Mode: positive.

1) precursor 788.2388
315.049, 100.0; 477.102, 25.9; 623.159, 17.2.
Best ion formula, uncertain: C37H42NO18+. Eluted at 6.3 min.
Peak assignments: 315.049 = C16H11O7+; 477.102 = C22H21O12+; 623.159 = C28H31O16+

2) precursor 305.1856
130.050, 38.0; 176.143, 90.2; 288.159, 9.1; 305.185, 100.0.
Likely formula C17H24N2O3 ([M+H]+, ion C17H25N2O3+). Eluted at 7.1 min.
Possible structures for C17H24N2O3 [M+H]+ (probability): 0.13 NC(CCC(=O)Nc1ccc(C2CCCCC2)cc1)C(=O)O (in silico); 0.87 none of these
Peak assignments: 130.050 = C5H8NO3+; 176.143 = C12H18N+; 288.159 = C17H22NO3+ (NH3 lost); 305.185 = C17H25N2O3+ precursor

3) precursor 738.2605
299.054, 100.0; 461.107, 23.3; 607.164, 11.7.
Formula candidates: C34H44NO17+ (score 0.47, explains 74%). Eluted at 6.3 min.

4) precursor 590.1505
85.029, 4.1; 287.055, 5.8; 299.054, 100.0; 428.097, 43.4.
Neutral losses: C6H10O5 to 428.097. Formula candidates: C27H28NO14+ (score 0.72, explains 84%). Under C27H28NO14+: peaks explained: 428.097 C21H18NO9+, 299.054 C16H11O6+, 287.055 C15H11O6+, 85.029 C4H5O2+. Eluted at 7.1 min.

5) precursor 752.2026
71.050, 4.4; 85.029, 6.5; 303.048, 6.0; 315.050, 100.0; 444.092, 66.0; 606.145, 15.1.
Neutral losses: C6H10O4 to 606.145. Fragments with one fitting formula: 85.029 C4H5O2+. Eluted at 6.4 min.

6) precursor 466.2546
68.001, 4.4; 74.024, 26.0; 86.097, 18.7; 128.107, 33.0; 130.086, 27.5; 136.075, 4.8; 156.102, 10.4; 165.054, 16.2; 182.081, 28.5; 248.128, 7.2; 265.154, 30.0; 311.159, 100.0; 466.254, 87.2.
Best ion formula, uncertain: C23H36N3O7+. Eluted at 7.6 min.
Peak assignments: 74.024 = C2H4NO2+; 86.097 = C5H12N+; 128.107 = C7H14NO+; 130.086 = C6H12NO2+; 136.075 = C8H10NO+; 156.102 = C8H14NO2+; 165.054 = C9H9O3+; 182.081 = C9H12NO3+; 248.128 = C14H18NO3+; 265.154 = C14H21N2O3+; 311.159 = C15H23N2O5+; 466.254 = C23H36N3O7+ precursor

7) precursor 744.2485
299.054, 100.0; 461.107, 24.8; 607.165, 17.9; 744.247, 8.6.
Best ion formula, uncertain: C36H42NO16+. Eluted at 6.5 min.
Peak assignments: 299.054 = C16H11O6+; 461.107 = C22H21O11+; 607.165 = C28H31O15+; 744.247 = C36H42NO16+ precursor

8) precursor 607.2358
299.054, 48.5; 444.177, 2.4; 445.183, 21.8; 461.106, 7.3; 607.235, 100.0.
Best ion formula, uncertain: C28H40NaO13+. Eluted at 6.4 min.
Possible structures for C28H40O13 [M+Na]+ (probability): 0.17 COc1cc(CC(CO)C(CO)Cc2cc(OC)c(OC3OC(CO)C(O)C(O)C3O)c(OC)c2)cc(OC)c1O; 0.13 COCC(Cc1cc(OC)c(O)c(OC)c1)C(COC1OC(CO)C(O)C(O)C1O)Cc1cc(O)c(O)c(OC)c1; 0.70 none of these
Peak assignments: 299.054 = C16H11O6+; 445.183 = C22H30NaO8+; 461.106 = C20H22NaO11+; 607.235 = C28H40NaO13+ precursor

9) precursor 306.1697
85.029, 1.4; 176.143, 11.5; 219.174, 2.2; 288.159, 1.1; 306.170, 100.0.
Likely formula C17H23NO4 ([M+H]+, ion C17H24NO4+). Eluted at 7.7 min.
Possible structures for C17H23NO4 [M+H]+ (probability): 0.12 CCC(C)(C(=O)O)N(C(=O)CC(C)=O)c1c(C)cccc1C; 0.88 none of these
Peak assignments: 85.029 = C4H5O2+; 176.143 = C12H18N+; 219.174 = C15H23O+ (C2HNO3 lost); 288.159 = C17H22NO3+ (H2O lost); 306.170 = C17H24NO4+ precursor

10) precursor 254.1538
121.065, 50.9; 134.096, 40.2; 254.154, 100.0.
Likely formula C17H19NO ([M+H]+, ion C17H20NO+). Eluted at 6.7 min.
Peak assignments: 121.065 = C8H9O+; 134.096 = C9H12N+; 254.154 = C17H20NO+ precursor

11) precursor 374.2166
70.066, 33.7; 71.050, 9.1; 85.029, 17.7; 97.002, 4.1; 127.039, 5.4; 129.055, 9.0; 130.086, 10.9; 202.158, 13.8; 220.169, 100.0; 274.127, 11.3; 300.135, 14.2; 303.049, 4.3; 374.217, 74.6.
Fragments with one fitting formula: 130.086 C6H12NO2+, 129.055 C6H9O3+, 127.039 C6H7O3+, 85.029 C4H5O2+. Eluted at 6.5 min.

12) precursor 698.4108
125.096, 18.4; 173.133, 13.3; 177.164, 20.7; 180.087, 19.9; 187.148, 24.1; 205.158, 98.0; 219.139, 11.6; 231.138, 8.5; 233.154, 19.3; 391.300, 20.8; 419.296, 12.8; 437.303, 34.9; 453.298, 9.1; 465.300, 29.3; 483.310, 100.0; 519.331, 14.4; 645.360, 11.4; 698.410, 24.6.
Composition C36H60NO12+; not identified further. Likely class: Prenol lipids. Eluted at 8.0 min.
Peak assignments: 125.096 = C8H13O+; 173.133 = C13H17+; 177.164 = C13H21+; 180.087 = C6H14NO5+; 187.148 = C14H19+; 205.158 = C14H21O+; 219.139 = C14H19O2+; 231.138 = C15H19O2+; 233.154 = C15H21O2+; 519.331 = C30H47O7+; 698.410 = C36H60NO12+ precursor

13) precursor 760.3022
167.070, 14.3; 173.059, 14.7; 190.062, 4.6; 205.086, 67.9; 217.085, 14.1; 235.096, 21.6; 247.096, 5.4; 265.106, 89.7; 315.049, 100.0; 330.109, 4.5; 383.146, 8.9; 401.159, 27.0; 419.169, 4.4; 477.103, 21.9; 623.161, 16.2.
Likely Eleutheroside E, COc1cc(C2OCC3C(c4cc(OC)c(OC5OC(CO)C(O)C(O)C5O)c(OC)c4)OCC23)cc(OC)c1OC1OC(CO)C(O)C(O)C1O or a close isomer (C34H46O18, [M+NH4]+). Likely class: Lignan glycosides. Eluted at 6.2 min.
Possible structures for C34H46O18 [M+NH4]+ (probability): 0.80 Eleutheroside E, COc1cc(C2OCC3C(c4cc(OC)c(OC5OC(CO)C(O)C(O)C5O)c(OC)c4)OCC23)cc(OC)c1OC1OC(CO)C(O)C(O)C1O; 0.04 COc1cc(C2OCC3C(c4ccc(OC)c(OC5OC(CO)C(O)C(O)C5O)c4OC)OCC23)cc(OC)c1OC1OC(CO)C(O)C(O)C1O; 0.04 COc1cc(C2OCC3C(c4cc(OC)c(OC5OC(CO)C(O)C(O)C5O)c(OC)c4)OCC23)cc(CO)c1OC1OC(CO)C(O)C(O)C1O; 0.12 none of these
Peak assignments: 167.070 = C9H11O3+; 173.059 = C11H9O2+; 205.086 = C12H13O3+; 217.085 = C13H13O3+; 235.096 = C13H15O4+; 247.096 = C14H15O4+; 265.106 = C14H17O5+; 315.049 = C16H11O7+; 401.159 = C22H25O7+; 419.169 = C22H27O8+

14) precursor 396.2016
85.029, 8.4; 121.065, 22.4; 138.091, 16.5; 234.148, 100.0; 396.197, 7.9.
Best ion formula, uncertain: C20H30NO7+. Eluted at 7.4 min.
Peak assignments: 85.029 = C4H5O2+; 121.065 = C8H9O+; 138.091 = C8H12NO+; 234.148 = C14H20NO2+; 396.197 = C20H30NO7+ precursor

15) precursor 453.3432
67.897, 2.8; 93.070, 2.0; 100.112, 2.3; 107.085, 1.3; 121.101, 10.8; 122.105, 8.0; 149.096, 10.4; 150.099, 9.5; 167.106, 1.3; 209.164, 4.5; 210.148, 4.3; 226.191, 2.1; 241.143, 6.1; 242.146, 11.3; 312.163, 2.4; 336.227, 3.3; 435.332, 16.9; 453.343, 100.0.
Likely formula C24H44N4O4 ([M+H]+, ion C24H45N4O4+). Likely class: Lactams. Eluted at 6.8 min.
Possible structures for C24H44N4O4 [M+H]+ (probability): 0.43 O=C1CCCCCNC(=O)CCCCCNC(=O)CCCCCNC(=O)CCCCCN1; 0.16 O=C1CCCCC(=O)NCCCCCCNC(=O)CCCCC(=O)NCCCCCCN1; 0.41 none of these
Peak assignments: 93.070 = C7H9+; 100.112 = C6H14N+; 107.085 = C8H11+; 121.101 = C9H13+; 149.096 = C10H13O+; 167.106 = C10H15O2+; 209.164 = C12H21N2O+; 210.148 = C10H18N4O+•; 226.191 = C12H24N3O+; 241.143 = C13H21O4+; 435.332 = C24H43N4O3+ (H2O lost); 453.343 = C24H45N4O4+ precursor

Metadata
Source: Solanum
MS platform: Q Exactive Plus
Preparation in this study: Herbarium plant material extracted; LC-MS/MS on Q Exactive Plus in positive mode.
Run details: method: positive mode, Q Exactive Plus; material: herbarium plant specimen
Study: RFA Herbarium Solanum samples 2018
MassIVE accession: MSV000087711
